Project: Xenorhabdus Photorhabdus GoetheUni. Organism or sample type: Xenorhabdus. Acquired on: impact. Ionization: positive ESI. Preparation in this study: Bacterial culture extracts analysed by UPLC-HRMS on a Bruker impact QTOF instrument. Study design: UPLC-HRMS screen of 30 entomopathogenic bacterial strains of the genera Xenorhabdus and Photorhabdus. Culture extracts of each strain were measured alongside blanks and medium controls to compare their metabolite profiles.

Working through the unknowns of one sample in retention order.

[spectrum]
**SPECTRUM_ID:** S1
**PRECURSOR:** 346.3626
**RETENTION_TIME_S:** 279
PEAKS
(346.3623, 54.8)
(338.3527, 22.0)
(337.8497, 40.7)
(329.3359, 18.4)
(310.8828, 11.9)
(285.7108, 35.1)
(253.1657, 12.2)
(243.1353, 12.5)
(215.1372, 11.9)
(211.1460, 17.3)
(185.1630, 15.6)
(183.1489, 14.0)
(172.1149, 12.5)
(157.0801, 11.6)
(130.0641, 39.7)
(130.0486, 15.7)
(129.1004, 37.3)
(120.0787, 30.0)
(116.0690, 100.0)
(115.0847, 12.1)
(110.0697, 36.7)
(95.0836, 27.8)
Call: Precursor loses NH3 to 329.3359. Fragments with one fitting formula: 116.0690 C5H10NO2+, 115.0847 C5H11N2O+.

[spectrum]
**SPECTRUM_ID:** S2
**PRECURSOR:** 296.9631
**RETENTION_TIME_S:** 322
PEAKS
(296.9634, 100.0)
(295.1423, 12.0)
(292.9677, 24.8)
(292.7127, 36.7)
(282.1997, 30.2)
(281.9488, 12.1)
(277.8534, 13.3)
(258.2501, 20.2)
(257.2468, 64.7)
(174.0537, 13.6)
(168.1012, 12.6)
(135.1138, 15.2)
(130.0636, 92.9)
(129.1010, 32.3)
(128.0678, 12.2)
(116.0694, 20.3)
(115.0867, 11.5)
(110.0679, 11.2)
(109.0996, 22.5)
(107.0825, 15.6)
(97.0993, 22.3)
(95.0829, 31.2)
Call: No confident match or formula.

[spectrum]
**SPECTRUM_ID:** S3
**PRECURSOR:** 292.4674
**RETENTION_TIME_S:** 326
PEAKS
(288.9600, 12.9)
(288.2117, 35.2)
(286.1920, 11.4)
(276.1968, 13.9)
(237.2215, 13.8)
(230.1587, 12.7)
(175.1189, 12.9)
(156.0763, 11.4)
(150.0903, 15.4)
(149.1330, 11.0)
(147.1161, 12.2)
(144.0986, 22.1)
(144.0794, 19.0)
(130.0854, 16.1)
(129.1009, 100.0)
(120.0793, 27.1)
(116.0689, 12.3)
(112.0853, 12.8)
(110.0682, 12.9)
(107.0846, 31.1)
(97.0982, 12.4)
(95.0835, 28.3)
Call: No annotation.

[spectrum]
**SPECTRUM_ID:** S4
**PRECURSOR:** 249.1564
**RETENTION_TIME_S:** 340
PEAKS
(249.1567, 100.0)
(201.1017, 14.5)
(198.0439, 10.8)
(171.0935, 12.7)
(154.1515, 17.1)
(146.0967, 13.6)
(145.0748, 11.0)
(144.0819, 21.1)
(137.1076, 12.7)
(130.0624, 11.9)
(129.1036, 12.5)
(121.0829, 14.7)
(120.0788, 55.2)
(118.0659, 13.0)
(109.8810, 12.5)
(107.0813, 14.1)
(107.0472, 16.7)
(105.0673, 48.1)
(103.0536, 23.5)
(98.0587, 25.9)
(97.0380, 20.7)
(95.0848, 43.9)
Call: C12H22N2NaO2+; most likely C12H22N2O2 as [M+Na]+. No structure assigned. This ion alone may not settle the call. Estimated probability 0.77.
Assigned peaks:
  95.0848 C7H11+
  103.0536 C8H7+
  118.0659 C8H8N+
  137.1076 C8H13N2+
  146.0967 C10H12N+
  249.1567 precursor

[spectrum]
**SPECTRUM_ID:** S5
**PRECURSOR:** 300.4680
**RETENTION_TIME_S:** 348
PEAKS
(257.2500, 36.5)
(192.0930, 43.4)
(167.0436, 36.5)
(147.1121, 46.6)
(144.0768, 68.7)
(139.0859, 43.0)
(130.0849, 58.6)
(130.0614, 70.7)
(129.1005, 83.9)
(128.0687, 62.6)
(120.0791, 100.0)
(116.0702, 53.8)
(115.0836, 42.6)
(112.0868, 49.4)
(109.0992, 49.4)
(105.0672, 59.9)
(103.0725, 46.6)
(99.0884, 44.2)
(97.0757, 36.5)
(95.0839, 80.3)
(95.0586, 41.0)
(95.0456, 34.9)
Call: Fragments with one fitting formula: 97.0757 C5H9N2+.

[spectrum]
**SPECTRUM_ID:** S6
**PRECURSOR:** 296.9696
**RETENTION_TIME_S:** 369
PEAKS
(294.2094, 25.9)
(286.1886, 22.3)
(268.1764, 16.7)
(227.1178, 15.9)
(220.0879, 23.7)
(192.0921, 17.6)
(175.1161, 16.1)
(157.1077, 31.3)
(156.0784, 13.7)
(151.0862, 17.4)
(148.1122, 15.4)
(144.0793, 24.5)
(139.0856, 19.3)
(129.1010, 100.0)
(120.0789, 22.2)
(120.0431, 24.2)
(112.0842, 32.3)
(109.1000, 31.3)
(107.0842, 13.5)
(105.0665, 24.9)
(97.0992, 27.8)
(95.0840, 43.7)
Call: Unassigned.

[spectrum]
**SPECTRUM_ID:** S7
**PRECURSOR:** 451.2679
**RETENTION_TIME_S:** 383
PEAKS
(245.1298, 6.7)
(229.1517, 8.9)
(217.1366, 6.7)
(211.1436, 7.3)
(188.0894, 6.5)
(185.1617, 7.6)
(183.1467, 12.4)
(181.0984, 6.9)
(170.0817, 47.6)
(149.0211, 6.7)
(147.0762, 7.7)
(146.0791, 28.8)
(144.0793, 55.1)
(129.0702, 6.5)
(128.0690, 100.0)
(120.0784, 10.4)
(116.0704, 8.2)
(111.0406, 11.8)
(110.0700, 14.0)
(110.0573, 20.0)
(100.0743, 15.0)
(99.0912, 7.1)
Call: Fragments with one fitting formula: 146.0791 C6H12NO3+, 116.0704 C5H10NO2+, 99.0912 C5H11N2+. Tentative formulas, best first: C26H35N4O3+ (97% of fragment height).

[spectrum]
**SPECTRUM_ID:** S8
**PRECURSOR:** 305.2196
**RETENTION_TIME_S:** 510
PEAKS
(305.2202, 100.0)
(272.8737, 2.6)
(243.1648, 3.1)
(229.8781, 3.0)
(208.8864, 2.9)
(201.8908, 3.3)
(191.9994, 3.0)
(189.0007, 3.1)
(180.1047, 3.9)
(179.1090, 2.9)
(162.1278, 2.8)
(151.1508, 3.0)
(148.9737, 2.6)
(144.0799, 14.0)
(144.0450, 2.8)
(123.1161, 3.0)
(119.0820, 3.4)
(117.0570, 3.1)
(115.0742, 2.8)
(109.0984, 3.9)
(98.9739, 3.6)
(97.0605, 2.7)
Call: Tentative formulas, best first: C18H29N2O2+ (38% of fragment height).

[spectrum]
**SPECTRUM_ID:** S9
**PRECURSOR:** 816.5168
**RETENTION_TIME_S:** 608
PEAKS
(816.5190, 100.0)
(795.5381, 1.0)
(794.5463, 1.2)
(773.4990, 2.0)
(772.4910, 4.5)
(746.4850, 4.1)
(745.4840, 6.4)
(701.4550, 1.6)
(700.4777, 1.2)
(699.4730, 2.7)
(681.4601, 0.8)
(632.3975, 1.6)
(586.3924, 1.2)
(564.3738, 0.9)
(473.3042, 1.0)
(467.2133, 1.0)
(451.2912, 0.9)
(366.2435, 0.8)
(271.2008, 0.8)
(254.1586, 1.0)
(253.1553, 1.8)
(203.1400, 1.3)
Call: [M+Na]+ of C40H71N7O9; probably Taxlllaid C, CC(C)CCC(=O)NC1C(=O)NC(C)C(=O)NC(CC(C)C)C(=O)NC(CC(C)C)C(=O)NC(CC(C)C)C(=O)NC(CC(C)C)C(=O)NC(C)C(=O)OC1C or a near isomer. This ion alone may not settle the call. Estimated probability 0.80.

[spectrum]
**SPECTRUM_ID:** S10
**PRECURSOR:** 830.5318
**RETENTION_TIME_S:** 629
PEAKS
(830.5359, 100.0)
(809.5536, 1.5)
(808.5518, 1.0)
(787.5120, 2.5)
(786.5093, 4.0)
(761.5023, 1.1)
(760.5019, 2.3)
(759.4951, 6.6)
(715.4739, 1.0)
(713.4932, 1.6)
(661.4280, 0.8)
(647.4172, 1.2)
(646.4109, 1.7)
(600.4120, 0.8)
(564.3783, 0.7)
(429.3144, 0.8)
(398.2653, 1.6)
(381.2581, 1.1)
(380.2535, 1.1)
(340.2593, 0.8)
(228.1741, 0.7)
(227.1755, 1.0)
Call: [M+Na]+ of C41H73N7O9; probably taxlllaid A, CC(C)CCCC(=O)NC1C(=O)NC(C)C(=O)NC(CC(C)C)C(=O)NC(CC(C)C)C(=O)NC(CC(C)C)C(=O)NC(CC(C)C)C(=O)NC(C)C(=O)OC1C or a near isomer. Class: Peptidomimetics. This ion alone may not settle the call. Estimated probability 0.85.
Assigned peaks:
  228.1741 C16H22N+
  830.5359 precursor

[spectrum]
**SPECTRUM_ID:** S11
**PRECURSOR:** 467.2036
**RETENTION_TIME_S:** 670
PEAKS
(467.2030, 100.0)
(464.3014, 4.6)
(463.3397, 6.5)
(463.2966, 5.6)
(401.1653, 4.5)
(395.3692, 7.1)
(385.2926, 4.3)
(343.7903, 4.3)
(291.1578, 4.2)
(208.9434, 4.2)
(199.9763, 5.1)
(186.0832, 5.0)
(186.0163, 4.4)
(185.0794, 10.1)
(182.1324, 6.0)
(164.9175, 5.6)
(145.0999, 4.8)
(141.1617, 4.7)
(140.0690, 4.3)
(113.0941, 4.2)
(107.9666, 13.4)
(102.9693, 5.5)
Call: Fragments with one fitting formula: 141.1617 C10H21+.

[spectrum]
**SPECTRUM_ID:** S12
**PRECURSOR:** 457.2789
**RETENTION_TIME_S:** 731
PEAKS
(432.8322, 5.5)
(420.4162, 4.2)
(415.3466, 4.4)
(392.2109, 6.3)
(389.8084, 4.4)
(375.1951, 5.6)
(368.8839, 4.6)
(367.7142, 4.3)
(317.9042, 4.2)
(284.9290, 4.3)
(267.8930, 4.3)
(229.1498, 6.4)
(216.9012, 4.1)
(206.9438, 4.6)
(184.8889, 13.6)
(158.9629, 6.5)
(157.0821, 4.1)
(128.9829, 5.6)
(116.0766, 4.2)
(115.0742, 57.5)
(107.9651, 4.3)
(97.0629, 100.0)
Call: Ion formula probably C24H41O8+. This ion alone may not settle the call. Estimated probability 0.71.
Assigned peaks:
  97.0629 C6H9O+
  115.0742 C6H11O2+
  375.1951 C18H31O8+ (C6H10 lost)

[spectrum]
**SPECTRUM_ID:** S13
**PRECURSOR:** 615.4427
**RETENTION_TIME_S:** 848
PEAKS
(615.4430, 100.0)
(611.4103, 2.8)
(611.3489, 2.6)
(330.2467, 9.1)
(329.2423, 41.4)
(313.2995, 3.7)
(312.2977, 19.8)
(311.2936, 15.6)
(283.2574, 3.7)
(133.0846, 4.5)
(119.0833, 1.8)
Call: [M+Na]+ of C32H64O9; a weak lead is CCCCCCCCCCCCCCCCCC(=O)OCCOCCOCCOCCOCCOCCOCCO or something close to it. Class: Fatty Acyls. This ion alone may not settle the call. Estimated probability 0.53.
Assigned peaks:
  311.2936 C20H39O2+
  615.4430 precursor
